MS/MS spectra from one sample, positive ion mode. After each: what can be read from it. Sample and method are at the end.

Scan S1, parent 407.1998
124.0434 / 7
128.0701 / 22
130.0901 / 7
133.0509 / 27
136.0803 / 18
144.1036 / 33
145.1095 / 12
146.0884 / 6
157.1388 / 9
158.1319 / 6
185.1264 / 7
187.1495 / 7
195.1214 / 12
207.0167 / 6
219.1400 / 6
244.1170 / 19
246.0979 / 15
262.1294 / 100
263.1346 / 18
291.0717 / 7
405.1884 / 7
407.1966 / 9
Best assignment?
Fragments with one fitting formula: 144.1036 C7H14NO2+. No confident formula. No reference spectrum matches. Observed at 90 s.

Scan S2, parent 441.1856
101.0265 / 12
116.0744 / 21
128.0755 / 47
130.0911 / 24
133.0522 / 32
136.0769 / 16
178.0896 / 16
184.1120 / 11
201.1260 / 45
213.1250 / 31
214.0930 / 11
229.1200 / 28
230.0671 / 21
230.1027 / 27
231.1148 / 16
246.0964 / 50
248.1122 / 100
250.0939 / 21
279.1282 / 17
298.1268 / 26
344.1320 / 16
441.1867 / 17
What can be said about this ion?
Fragments with one fitting formula: 136.0769 C8H10NO+. No confident formula. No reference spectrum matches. Observed at 147 s.

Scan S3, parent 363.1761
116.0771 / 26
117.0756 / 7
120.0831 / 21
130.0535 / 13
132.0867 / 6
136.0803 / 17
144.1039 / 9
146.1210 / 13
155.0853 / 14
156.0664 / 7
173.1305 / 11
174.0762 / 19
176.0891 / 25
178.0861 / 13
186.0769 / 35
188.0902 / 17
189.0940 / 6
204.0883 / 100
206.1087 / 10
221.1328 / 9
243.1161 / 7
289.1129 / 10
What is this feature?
Tentatively Thyrotropin releasing hormone, NC(=O)C1CCCN1C(=O)C(Cc1cnc[nH]1)NC(=O)C1CCC(=O)N1 or a related isomer (C16H22N6O4, [M+H]+). This spectrum alone may not be enough to confirm it. Confidence 0.52. Observed at 155 s.
Assigned peaks: 130.0535 C8H6N2+•; 155.0853 C12H11+; 156.0664 C7H10NO3+; 173.1305 C8H17N2O2+; 174.0762 C7H12NO4+; 186.0769 C8H12NO4+; 204.0883 C9H10N5O+
Ranked candidates for C16H22N6O4 [M+H]+: Thyrotropin releasing hormone, NC(=O)C1CCCN1C(=O)C(Cc1cnc[nH]1)NC(=O)C1CCC(=O)N1: 0.41; something else: 0.59

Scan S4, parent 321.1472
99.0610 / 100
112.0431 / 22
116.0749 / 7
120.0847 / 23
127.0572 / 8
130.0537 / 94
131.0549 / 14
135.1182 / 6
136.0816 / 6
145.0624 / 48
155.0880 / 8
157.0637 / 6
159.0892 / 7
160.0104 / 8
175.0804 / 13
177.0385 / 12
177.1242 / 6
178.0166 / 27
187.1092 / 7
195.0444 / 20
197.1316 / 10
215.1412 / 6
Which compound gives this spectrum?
Fragments with one fitting formula: 135.1182 C10H15+. No confident formula. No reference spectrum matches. Observed at 166 s.

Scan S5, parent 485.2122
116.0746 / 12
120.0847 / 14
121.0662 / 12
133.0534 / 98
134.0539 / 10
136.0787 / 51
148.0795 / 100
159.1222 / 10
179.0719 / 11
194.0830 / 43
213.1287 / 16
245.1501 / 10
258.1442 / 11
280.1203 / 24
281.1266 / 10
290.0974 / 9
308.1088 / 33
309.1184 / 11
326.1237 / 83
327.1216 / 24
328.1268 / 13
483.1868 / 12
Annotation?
Fragments with one fitting formula: 121.0662 C8H9O+. No confident formula. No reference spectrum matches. Observed at 177 s.

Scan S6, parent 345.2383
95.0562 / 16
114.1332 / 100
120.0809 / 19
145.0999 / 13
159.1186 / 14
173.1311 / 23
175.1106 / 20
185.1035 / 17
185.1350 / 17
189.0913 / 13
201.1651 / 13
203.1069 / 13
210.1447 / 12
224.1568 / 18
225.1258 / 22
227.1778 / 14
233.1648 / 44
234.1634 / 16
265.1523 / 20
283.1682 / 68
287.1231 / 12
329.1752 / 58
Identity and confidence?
Fragments with one fitting formula: 159.1186 C12H15+, 120.0809 C8H10N+. No confident formula. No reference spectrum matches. Observed at 205 s.

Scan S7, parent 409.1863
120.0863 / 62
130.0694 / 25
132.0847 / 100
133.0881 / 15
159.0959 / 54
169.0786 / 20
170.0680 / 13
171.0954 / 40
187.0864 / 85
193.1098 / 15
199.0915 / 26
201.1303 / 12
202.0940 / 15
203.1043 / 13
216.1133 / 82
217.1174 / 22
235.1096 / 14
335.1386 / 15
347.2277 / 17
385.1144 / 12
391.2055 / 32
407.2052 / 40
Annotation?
Tentative composition C22H25N4O4+. Observed at 207 s.

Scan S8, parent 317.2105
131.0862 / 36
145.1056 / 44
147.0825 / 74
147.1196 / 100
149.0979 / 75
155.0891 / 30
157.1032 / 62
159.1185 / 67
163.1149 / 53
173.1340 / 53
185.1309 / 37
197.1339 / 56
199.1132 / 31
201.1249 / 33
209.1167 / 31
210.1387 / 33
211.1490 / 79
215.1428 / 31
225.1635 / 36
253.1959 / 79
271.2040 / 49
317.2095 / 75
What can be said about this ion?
Neutral losses: CH2O2 + H2O to 253.1959. Fragments with one fitting formula: 173.1340 C13H17+, 149.0979 C10H13O+, 131.0862 C10H11+. No confident formula. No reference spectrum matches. Observed at 232 s.

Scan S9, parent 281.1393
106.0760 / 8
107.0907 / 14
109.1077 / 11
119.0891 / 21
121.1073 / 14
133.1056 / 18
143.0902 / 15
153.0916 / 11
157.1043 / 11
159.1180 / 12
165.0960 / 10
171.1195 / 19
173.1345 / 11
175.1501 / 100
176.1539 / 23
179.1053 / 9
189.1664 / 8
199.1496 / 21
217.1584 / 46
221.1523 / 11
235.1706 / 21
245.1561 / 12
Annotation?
Tentative composition C15H21O5+. A better scan would help confirm this. Observed at 252 s.

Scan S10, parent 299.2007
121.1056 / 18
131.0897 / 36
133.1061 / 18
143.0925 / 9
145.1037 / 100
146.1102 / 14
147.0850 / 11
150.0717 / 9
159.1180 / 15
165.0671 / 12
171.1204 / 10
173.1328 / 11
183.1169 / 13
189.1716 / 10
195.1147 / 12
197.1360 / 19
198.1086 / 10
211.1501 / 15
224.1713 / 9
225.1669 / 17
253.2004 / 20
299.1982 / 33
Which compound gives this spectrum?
Ion formula C20H27O2+; adduct and structure open. Much of the strong signal is not assigned to this ion. Observed at 258 s.

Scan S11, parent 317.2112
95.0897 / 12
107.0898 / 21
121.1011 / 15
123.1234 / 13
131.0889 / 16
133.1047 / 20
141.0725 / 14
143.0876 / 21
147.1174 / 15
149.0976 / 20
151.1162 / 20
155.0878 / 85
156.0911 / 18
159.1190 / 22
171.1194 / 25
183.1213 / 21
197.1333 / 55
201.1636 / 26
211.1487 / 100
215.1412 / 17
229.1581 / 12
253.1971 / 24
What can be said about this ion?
Neutral losses: CH2O2 + H2O to 253.1971. Fragments with one fitting formula: 149.0976 C10H13O+, 147.1174 C11H15+, 121.1011 C9H13+. No confident formula. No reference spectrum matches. Observed at 338 s.

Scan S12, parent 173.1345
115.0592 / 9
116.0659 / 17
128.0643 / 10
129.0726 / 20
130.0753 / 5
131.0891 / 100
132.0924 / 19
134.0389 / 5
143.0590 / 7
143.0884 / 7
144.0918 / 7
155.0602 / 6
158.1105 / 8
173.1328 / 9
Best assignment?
Neutral losses: C3H6 to 131.0891. Candidate ion formulas, none certain: C10H21S+ 0.33. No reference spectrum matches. Observed at 397 s.

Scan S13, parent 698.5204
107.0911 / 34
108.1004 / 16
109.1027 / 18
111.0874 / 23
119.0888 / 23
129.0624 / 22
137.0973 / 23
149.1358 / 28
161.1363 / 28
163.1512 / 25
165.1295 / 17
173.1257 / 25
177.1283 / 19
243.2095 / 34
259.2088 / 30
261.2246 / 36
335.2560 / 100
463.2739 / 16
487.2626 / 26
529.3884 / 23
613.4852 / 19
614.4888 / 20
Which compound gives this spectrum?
Fragments with one fitting formula: 137.0973 C9H13O+, 109.1027 C8H13+. No confident formula. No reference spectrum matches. Observed at 481 s.

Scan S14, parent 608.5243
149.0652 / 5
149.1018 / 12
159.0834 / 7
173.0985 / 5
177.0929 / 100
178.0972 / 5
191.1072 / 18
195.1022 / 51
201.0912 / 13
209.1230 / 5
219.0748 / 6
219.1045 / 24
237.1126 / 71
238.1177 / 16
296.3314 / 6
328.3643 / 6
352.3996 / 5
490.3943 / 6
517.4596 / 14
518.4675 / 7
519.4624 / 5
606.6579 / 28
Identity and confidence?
C37H70NO5+; most likely C37H66O5 as [M+NH4]+. No structure assigned. Confidence 0.88. Observed at 592 s.
Assigned peaks: 177.0929 C11H13O2+; 191.1072 C12H15O2+; 195.1022 C11H15O3+; 201.0912 C13H13O2+; 237.1126 C13H17O4+; 296.3314 C20H42N+

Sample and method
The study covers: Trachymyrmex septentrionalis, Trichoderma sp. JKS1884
MS platform: maXis
Extract: dichloromethane:methanol 2:1
Material: fungus garden
Treatment: PBS control
Time: day 2
Dataset: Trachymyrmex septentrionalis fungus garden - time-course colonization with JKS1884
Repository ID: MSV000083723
